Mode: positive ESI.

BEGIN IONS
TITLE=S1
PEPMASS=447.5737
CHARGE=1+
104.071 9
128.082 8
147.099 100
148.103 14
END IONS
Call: Fragments with one fitting formula: 128.082 C5H10N3O+, 104.071 C4H10NO2+. Eluted at 11.7 min.

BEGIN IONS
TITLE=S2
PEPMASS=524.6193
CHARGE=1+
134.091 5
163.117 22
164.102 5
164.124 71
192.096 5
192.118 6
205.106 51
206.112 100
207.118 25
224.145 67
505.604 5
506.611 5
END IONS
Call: Reads as inorganic or metal-containing ion. A better scan would help confirm this. Eluted at 11.8 min.

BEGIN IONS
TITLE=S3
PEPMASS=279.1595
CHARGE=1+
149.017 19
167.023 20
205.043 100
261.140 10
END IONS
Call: Composition C16H23O4+; not identified further. A better scan would help confirm this. Much of the strong signal is not assigned to this ion. Eluted at 11.9 min.

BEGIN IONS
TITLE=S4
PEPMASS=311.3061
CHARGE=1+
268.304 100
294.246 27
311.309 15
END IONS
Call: Ion formula probably C19H39N2O+. Much of the strong signal is not assigned to this ion. Eluted at 11.9 min.

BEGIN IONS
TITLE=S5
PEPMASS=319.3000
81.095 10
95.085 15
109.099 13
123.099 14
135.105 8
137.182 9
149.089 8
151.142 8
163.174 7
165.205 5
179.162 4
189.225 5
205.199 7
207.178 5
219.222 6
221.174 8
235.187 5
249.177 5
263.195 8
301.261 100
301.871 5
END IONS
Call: Composition C22H39O+; not identified further. A better scan would help confirm this. Much of the strong signal is not assigned to this ion. Eluted at 11.9 min.

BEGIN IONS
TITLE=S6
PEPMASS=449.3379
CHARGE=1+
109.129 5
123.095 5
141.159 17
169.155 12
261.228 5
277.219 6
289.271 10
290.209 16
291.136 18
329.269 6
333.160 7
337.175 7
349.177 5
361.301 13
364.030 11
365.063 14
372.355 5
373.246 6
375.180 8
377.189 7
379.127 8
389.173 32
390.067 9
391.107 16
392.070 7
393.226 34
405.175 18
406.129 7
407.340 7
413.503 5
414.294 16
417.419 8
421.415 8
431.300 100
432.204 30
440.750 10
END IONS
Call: Ion formula probably C26H45N2O4+. A better scan would help confirm this. Eluted at 12.0 min.

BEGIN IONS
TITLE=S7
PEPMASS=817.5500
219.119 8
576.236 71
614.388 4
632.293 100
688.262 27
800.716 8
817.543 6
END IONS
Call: Ion formula probably C48H73N4O7+. A better scan would help confirm this. Much of the strong signal is not assigned to this ion. Eluted at 12.0 min.

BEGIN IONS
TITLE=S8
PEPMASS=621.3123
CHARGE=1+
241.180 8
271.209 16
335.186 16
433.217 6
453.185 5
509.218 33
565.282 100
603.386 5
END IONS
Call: Composition C33H51O7P2+; not identified further. A better scan would help confirm this. Eluted at 12.2 min.

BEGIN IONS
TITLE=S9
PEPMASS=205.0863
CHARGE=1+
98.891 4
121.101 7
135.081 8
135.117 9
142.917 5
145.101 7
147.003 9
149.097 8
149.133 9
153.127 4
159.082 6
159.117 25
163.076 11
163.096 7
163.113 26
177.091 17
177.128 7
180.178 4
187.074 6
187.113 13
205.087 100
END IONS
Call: Ion formula probably C12H13O3+. A better scan would help confirm this. Eluted at 12.2 min.

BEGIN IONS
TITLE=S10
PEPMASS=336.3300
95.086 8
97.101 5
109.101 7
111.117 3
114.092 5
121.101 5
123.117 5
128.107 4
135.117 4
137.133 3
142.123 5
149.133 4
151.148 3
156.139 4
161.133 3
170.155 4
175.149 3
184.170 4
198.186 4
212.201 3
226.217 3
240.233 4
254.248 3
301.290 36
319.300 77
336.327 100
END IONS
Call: Fragments with one fitting formula: 135.117 C10H15+, 128.107 C7H14NO+, 123.117 C9H15+, 121.101 C9H13+, 114.092 C6H12NO+, 109.101 C8H13+, 97.101 C7H13+, 95.086 C7H11+. Eluted at 12.3 min.

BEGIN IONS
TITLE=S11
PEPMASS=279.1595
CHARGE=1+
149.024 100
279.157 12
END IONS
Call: Tentatively Dibutyl phthalate, CCCCOC(=O)c1ccccc1C(=O)OCCCC or a related isomer (C16H22O4, [M+H]+). Likely class: Benzene and substituted derivatives. Eluted at 12.5 min.
Possible structures for C16H22O4 [M+H]+ (probability): Dibutyl phthalate, CCCCOC(=O)c1ccccc1C(=O)OCCCC (0.52); Diisobutyl phthalate, CC(C)COC(=O)c1ccccc1C(=O)OCC(C)C (0.07); Octyl hydrogen phthalate, CCCCCCCCOC(=O)c1ccccc1C(=O)O (0.05); none of these (0.36)
Peaks: 149.024: C8H5O3+; 279.157: C16H23O4+ (precursor)

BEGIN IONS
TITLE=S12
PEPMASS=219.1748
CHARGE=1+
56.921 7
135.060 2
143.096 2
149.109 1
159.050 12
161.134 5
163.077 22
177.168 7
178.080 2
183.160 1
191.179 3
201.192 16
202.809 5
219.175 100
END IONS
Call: Ion formula probably C15H23O+. A better scan would help confirm this. Eluted at 12.5 min.

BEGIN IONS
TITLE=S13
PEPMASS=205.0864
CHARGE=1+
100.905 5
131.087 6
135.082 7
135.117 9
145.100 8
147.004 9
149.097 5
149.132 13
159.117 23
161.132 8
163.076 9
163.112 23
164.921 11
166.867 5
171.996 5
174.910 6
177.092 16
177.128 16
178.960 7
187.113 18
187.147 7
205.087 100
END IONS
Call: Ion formula probably C12H13O3+. A better scan would help confirm this. Eluted at 12.6 min.

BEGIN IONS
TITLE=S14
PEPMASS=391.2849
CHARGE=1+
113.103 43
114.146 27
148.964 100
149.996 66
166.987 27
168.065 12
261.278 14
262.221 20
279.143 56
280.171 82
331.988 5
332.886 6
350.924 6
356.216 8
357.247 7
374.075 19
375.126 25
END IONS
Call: Composition C24H39O4+; not identified further. A better scan would help confirm this. Much of the strong signal is not assigned to this ion. Eluted at 12.7 min.

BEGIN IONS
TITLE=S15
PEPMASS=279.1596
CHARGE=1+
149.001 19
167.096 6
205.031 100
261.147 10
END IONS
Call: Composition C16H23O4+; not identified further. A better scan would help confirm this. Much of the strong signal is not assigned to this ion. Eluted at 12.8 min.

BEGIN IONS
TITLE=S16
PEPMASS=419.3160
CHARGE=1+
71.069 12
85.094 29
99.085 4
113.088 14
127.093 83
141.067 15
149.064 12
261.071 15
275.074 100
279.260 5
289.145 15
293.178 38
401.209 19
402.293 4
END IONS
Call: Ion formula probably C26H43O4+. A better scan would help confirm this. Much of the strong signal is not assigned to this ion. Eluted at 13.1 min.

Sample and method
Source: Homo sapiens
Instrument: LTQ Velos ETD
Method: LC-MS/MS lipidomics, positive mode
Material: cerebrospinal fluid
Clinical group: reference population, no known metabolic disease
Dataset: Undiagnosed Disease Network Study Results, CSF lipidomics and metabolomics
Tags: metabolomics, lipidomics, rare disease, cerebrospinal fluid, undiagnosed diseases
